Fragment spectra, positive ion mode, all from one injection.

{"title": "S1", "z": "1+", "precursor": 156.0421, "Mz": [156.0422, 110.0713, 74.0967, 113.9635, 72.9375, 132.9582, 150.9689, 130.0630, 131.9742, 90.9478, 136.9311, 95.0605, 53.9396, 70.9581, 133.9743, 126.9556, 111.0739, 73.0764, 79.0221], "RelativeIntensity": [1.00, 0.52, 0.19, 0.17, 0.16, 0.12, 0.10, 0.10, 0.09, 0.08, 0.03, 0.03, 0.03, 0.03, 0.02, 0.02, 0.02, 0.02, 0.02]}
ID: Reads as inorganic or metal-containing ion. This scan alone may not settle the call. Retention time: 0.6 min.

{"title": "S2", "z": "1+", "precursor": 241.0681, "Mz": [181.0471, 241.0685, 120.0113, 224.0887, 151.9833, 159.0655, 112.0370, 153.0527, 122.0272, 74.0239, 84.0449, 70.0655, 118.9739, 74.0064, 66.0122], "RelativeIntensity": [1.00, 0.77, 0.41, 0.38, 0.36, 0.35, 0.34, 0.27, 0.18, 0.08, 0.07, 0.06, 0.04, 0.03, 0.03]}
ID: Ion formula C9H14NaO6+; adduct and structure open. This scan alone may not settle the call. Retention time: 0.5 min.

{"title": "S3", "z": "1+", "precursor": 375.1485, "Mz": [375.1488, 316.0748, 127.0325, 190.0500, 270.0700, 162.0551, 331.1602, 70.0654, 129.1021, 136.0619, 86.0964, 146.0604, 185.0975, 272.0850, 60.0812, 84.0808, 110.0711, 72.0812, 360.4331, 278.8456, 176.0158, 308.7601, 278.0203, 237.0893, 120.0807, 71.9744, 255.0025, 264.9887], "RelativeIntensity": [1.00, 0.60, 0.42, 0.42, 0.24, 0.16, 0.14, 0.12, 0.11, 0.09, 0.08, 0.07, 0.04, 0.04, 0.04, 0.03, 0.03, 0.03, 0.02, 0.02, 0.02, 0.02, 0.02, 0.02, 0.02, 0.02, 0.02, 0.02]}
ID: Losses from the precursor: CO2 to 331.1602, C3H9N to 316.0748. Ranked ion formulas (unconfirmed): C18H23N4O3S+ 0.67. Top candidate: [M+H]+ of C18H22N4O3S. If C18H23N4O3S+: peaks explained: 331.1602 C17H23N4OS+, 316.0748 C15H14N3O3S+, 272.0850 C14H14N3OS+, 270.0700 C14H12N3OS+, 190.0500 C10H8NO3+, 162.0551 C9H8NO2+, 146.0604 C9H8NO+, 129.1021 C6H13N2O+, 127.0325 C5H7N2S+, 110.0711 C5H8N3+, 86.0964 C5H12N+, 84.0808 C5H10N+, 72.0812 C4H10N+, 70.0654 C4H8N+, 60.0812 C3H10N+. Retention time: 0.5 min.

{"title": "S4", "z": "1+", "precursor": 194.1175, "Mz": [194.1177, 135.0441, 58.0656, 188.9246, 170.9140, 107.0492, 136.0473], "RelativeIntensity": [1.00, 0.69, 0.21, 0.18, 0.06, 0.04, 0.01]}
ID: [M]+ of C11H16NO2; a weak lead is (4-carboxyphenyl)methyl-trimethylazanium, C[N+](C)(C)Cc1ccc(C(=O)O)cc1 or something close to it. Class: Benzene and substituted derivatives. Retention time: 0.7 min.
Structure candidates for C11H16NO2 [M]+, most likely first: (4-carboxyphenyl)methyl-trimethylazanium, C[N+](C)(C)Cc1ccc(C(=O)O)cc1: 0.43 | (3-carboxyphenyl)methyl-trimethylazanium, C[N+](C)(C)Cc1cccc(C(=O)O)c1: 0.03 | something else: 0.54
Fragment ions: 58.0656 C3H8N+ | 107.0492 C7H7O+ loss of C4H9NO | 135.0441 C8H7O2+ loss of C3H9N | 194.1177 C11H16NO2+ precursor

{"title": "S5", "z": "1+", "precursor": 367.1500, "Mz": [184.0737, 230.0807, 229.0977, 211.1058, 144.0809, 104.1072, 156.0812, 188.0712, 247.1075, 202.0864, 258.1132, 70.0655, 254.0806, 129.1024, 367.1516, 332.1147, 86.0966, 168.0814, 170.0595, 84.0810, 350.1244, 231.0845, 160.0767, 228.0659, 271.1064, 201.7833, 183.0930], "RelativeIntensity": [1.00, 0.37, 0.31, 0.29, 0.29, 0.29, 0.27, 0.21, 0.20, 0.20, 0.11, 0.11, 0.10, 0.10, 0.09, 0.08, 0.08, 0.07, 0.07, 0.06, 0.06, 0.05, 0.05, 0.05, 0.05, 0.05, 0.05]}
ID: Ranked ion formulas (unconfirmed): C17H23N2O7+ 0.85. Top candidate: [M+H]+ of C17H22N2O7. If C17H23N2O7+: fragment formulas: 350.1244 C17H20NO7+, 258.1132 C15H16NO3+, 254.0806 C15H12NO3+, 247.1075 C13H15N2O3+, 230.0807 C13H12NO3+, 229.0977 C13H13N2O2+, 202.0864 C12H12NO2+, 188.0712 C11H10NO2+, 170.0595 C11H8NO+, 168.0814 C12H10N+, 160.0767 C10H10NO+, 156.0812 C11H10N+, 144.0809 C10H10N+, 129.1024 C6H13N2O+, 104.1072 C5H14NO+, 86.0966 C5H12N+, 84.0810 C5H10N+, 70.0655 C4H8N+. Retention time: 0.4 min.

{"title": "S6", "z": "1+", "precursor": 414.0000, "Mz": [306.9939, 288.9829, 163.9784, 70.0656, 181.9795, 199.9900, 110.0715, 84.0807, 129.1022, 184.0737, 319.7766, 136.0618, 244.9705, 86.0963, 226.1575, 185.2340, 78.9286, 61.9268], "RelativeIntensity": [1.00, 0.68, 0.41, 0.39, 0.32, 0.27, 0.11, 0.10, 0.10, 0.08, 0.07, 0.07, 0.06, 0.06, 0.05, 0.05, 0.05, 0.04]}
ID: Fragments with one fitting formula: 136.0618 C5H6N5+, 129.1022 C6H13N2O+, 110.0715 C5H8N3+, 86.0963 C5H12N+, 84.0807 C5H10N+, 70.0656 C4H8N+. Possible markers: 70.0656 (proline immonium). Retention time: 0.4 min.

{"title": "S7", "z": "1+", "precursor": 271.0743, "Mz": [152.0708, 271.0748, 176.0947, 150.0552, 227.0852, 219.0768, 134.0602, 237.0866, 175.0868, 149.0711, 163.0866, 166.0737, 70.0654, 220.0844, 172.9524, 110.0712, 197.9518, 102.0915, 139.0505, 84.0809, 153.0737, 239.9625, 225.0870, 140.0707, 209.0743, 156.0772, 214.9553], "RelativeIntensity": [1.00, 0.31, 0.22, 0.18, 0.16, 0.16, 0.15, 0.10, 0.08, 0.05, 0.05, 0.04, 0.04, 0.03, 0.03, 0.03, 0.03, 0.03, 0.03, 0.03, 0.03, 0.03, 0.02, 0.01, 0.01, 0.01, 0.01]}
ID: Tentatively Cc1ncc(CO)c(C2NC(C(=O)O)CS2)c1O (C11H14N2O4S, [M+H]+). Class: Carboxylic acids and derivatives. Retention time: 0.4 min.
Structure candidates for C11H14N2O4S [M+H]+, most likely first: Cc1ncc(CO)c(C2NC(C(=O)O)CS2)c1O: 0.55 | Cc1ncc(CO)c(C=NC(CS)C(=O)O)c1O (in silico): 0.07 | something else: 0.38
Fragment ions: 134.0602 C8H8NO+ | 149.0711 C8H9N2O+ | 150.0552 C8H8NO2+ | 152.0708 C8H10NO2+ | 163.0866 C9H11N2O+ | 175.0868 C10H11N2O+ loss of CH4O3S | 176.0947 C10H12N2O+• | 219.0768 C11H11N2O3+ loss of H4OS | 227.0852 C10H15N2O2S+ loss of CO2 | 237.0866 C11H13N2O4+ loss of H2S | 271.0748 C11H15N2O4S+ precursor

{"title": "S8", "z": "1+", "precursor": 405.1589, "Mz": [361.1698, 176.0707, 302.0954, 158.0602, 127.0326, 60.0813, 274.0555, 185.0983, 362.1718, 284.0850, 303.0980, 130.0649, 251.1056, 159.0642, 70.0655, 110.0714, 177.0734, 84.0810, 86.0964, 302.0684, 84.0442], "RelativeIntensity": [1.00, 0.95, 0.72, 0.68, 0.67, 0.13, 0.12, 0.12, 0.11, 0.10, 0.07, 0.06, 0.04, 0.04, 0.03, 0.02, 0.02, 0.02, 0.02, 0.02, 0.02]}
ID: Losses from the precursor: CO2 to 361.1698. Ranked ion formulas (unconfirmed): C19H25N4O4S+ 0.64. Top candidate: [M+H]+ of C19H24N4O4S. If C19H25N4O4S+: assigned ions: 361.1698 C18H25N4O2S+, 302.0954 C15H16N3O2S+, 284.0850 C15H14N3OS+, 176.0707 C10H10NO2+, 158.0602 C10H8NO+, 130.0649 C9H8N+, 127.0326 C5H7N2S+, 60.0813 C3H10N+. Retention time: 0.5 min.

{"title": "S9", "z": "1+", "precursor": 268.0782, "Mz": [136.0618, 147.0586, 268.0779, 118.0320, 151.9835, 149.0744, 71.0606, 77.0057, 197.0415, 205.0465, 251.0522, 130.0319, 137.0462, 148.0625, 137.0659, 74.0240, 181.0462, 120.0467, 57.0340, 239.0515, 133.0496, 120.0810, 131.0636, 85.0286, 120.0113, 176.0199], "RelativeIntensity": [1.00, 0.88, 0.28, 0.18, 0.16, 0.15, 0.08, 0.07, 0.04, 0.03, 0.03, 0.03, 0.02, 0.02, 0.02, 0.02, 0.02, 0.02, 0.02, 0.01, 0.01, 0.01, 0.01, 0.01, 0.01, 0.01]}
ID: Ion C8H18N3O3S2+, likely [M+H]+ of C8H17N3O3S2; structure open. Class: Carboxylic acids and derivatives. Retention time: 0.4 min.
Structure candidates for C8H17N3O3S2 [M+H]+, most likely first: NCCC(=O)NCCSSCC(N)C(=O)O (in silico): 0.21 | something else: 0.79
Fragment ions: 71.0606 C3H7N2+ | 77.0057 C2H5OS+ | 118.0320 C4H8NOS+ | 147.0586 C5H11N2OS+ | 149.0744 C5H13N2OS+ | 151.9835 C3H6NO2S2+ | 268.0779 C8H18N3O3S2+ precursor

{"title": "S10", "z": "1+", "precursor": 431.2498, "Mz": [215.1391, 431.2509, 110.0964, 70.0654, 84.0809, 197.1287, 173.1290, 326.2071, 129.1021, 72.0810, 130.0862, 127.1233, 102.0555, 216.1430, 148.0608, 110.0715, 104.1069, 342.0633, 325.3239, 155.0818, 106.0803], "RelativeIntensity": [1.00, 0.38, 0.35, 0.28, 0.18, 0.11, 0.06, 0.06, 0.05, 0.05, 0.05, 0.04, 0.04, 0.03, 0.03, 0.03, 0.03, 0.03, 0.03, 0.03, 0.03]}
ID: Tentative composition C19H35N4O7+. The call may need more than this one scan. Retention time: 0.4 min.
Fragment ions: 70.0654 C4H8N+ | 72.0810 C4H10N+ | 84.0809 C5H10N+ | 110.0964 C7H12N+ | 129.1021 C6H13N2O+ | 130.0862 C6H12NO2+ | 173.1290 C8H17N2O2+ | 197.1287 C10H17N2O2+ | 215.1391 C10H19N2O3+ | 326.2071 C16H28N3O4+ | 431.2509 C19H35N4O7+ precursor

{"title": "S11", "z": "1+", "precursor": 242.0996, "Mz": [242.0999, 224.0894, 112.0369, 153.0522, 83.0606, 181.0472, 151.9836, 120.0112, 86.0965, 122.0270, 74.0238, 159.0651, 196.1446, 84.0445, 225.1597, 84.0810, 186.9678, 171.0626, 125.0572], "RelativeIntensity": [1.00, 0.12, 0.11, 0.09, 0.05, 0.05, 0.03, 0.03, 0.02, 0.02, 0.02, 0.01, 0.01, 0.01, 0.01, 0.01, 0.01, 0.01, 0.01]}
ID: Likely pantothenic acid, CC(C)(CO)C(O)C(=O)NCCC(=O)O (C9H17NO5, [M+Na]+). Class: Organooxygen compounds. Retention time: 0.5 min.
Structure candidates for C9H17NO5 [M+Na]+, most likely first: pantothenic acid, CC(C)(CO)C(O)C(=O)NCCC(=O)O: 0.84 | something else: 0.16
Fragment ions: 74.0238 C2H4NO2+ | 84.0445 C4H6NO+ | 84.0810 C5H10N+ | 86.0965 C5H12N+ | 112.0369 C3H7NNaO2+ | 125.0572 C5H10NaO2+ | 153.0522 C6H10NaO3+ loss of C3H7NO2 | 159.0651 C7H11O4+ loss of C2H6NNaO | 171.0626 C6H12NaO4+ loss of C3H5NO | 181.0472 C7H10NaO4+ loss of C2H7NO | 224.0894 C9H15NNaO4+ loss of H2O | 242.0999 C9H17NNaO5+ precursor

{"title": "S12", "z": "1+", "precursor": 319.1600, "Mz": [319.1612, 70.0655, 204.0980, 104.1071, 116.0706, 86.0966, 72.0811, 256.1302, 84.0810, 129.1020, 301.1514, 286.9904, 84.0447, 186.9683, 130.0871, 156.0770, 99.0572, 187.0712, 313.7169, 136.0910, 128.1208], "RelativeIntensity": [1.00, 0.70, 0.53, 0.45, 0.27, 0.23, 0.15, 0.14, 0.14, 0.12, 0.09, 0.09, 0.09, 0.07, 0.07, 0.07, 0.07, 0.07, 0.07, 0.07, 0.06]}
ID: Ion C12H23N4O6+, likely [M+H]+ of C12H22N4O6; structure open. Class: Carboxylic acids and derivatives. Retention time: 0.4 min.
Structure candidates for C12H22N4O6 [M+H]+, most likely first: N=C(NCCCC(N)C(=O)O)NC(CCCC(=O)O)C(=O)O: 0.06 | Imidazolone A, NC(CCCN=C1NC(=O)C(CC(O)C(O)CO)N1)C(=O)O: 0.04 | something else: 0.90
Fragment ions: 70.0655 C4H8N+ | 72.0811 C4H10N+ | 84.0447 C4H6NO+ | 84.0810 C5H10N+ | 86.0966 C5H12N+ | 104.1071 C5H14NO+ | 116.0706 C5H10NO2+ | 129.1020 C6H13N2O+ | 130.0871 C6H12NO2+ | 156.0770 C6H10N3O2+ | 187.0712 C7H11N2O4+ | 204.0980 C7H14N3O4+ | 256.1302 C11H18N3O4+ loss of CH5NO2 | 301.1514 C12H21N4O5+ loss of H2O | 319.1612 C12H23N4O6+ precursor

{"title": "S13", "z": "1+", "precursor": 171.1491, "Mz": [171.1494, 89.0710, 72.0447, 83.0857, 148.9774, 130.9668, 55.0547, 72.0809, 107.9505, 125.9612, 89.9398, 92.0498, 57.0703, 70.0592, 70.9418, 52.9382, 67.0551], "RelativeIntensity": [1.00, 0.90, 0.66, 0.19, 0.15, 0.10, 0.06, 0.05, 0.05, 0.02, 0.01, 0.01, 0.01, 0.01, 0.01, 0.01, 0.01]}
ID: Ion C9H19N2O+, likely [M+H]+ of C9H18N2O; structure open. Retention time: 0.6 min.
Structure candidates for C9H18N2O [M+H]+, most likely first: 3-Cyclohexyl-1,1-dimethylurea, CN(C)C(=O)NC1CCCCC1: 0.28 | something else: 0.72
Fragment ions: 55.0547 C4H7+ | 72.0447 C3H6NO+ loss of C6H13N | 72.0809 C4H10N+ loss of C5H9NO | 83.0857 C6H11+ loss of C3H8N2O | 89.0710 C3H9N2O+ loss of C6H10 | 171.1494 C9H19N2O+ precursor

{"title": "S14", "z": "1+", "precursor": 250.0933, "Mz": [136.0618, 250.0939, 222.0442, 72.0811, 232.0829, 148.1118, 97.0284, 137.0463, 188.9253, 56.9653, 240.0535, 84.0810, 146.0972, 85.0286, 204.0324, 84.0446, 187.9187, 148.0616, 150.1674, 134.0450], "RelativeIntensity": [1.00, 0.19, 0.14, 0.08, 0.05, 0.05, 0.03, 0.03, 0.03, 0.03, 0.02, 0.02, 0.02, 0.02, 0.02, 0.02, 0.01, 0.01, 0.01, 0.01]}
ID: Ion formula C10H12N5O3+; adduct and structure open. Retention time: 0.4 min.
Structure candidates, most likely first: Adenosine, Nc1ncnc2c1ncn2C1OC(CO)C(O)C1O as [M+H-H2O]+: 0.30 | Nc1ncnc2c1ncn2C1OC(CO)=CC1O as [M+H]+: 0.07 | 5-(6-aminopurin-9-yl)-3-hydroxyoxolane-2-carbaldehyde, Nc1ncnc2c1ncn2C1CC(O)C(C=O)O1 as [M+H]+: 0.05 | something else: 0.58
Fragment ions: 136.0618 C5H6N5+ | 232.0829 C10H10N5O2+ loss of H2O | 250.0939 C10H12N5O3+ precursor

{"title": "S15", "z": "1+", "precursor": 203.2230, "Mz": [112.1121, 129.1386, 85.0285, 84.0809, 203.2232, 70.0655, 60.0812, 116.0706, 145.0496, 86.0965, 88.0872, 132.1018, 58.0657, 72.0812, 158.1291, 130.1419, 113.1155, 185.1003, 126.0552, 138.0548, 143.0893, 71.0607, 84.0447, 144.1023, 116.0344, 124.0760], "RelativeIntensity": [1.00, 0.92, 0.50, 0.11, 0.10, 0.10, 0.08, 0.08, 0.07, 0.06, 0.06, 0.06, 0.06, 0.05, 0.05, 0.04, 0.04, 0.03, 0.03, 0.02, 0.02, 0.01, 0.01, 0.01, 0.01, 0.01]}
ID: [M+H]+ of C10H26N4: Spermine, NCCCNCCCCNCCCN. Some main peaks are unassigned, so the spectrum may be mixed. Retention time: 0.5 min.

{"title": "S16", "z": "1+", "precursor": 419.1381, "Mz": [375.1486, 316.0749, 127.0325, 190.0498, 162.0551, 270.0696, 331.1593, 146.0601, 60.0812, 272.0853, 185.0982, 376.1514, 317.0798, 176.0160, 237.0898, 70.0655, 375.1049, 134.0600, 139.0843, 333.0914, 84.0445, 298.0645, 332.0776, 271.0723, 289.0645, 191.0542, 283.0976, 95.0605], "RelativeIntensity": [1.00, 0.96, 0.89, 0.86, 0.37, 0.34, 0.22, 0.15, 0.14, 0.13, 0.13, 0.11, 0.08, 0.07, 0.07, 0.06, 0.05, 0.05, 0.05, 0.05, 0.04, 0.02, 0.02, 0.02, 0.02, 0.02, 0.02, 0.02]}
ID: Losses from the precursor: CO2 to 375.1486. Ranked ion formulas (unconfirmed): C19H23N4O5S+ 0.72. Top candidate: [M+H]+ of C19H22N4O5S. If C19H23N4O5S+: fragments: 375.1486 C18H23N4O3S+, 333.0914 C16H17N2O4S+, 331.1593 C17H23N4OS+, 316.0749 C15H14N3O3S+, 272.0853 C14H14N3OS+, 270.0696 C14H12N3OS+, 190.0498 C10H8NO3+, 176.0160 C9H6NOS+, 162.0551 C9H8NO2+, 146.0601 C9H8NO+, 134.0600 C8H8NO+, 127.0325 C5H7N2S+, 84.0445 C4H6NO+, 70.0655 C4H8N+, 60.0812 C3H10N+. Retention time: 0.5 min.

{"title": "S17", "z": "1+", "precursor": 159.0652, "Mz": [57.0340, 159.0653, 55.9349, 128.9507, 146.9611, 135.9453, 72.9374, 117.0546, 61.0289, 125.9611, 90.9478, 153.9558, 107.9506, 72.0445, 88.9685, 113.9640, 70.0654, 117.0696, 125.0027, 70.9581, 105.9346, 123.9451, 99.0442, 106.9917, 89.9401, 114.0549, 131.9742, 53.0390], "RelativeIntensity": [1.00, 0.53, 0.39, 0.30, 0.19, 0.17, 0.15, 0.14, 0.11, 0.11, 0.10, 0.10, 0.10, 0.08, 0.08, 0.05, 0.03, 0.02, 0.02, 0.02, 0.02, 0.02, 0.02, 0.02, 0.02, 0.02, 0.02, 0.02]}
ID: Tentative composition C7H11O4+. Retention time: 0.6 min.

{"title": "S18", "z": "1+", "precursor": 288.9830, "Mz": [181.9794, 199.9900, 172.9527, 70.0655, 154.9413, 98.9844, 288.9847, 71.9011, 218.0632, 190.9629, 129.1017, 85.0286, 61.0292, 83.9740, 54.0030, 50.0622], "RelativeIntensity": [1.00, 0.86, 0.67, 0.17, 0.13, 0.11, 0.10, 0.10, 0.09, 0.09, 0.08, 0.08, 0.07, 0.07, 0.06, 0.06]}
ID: Fragments with one fitting formula: 85.0286 C4H5O2+, 70.0655 C4H8N+. Possible markers: 70.0655 (proline immonium). Retention time: 0.4 min.

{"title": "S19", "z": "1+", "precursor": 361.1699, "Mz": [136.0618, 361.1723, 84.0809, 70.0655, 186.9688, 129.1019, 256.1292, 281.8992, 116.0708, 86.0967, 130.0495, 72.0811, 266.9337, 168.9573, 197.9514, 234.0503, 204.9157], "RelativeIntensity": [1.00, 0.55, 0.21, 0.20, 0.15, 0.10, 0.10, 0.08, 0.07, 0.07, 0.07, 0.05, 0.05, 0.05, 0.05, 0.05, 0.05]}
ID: Tentative composition C14H25N4O7+. This scan alone may not settle the call. Retention time: 0.4 min.

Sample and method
Sample origin: Mus musculus
Mass spectrometer: Q Exactive
Extract: methanol-water (1:1)
Method: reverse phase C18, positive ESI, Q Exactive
Study: ABX 3D Mouse Plates 1-16
Tags: 3DMouse
MassIVE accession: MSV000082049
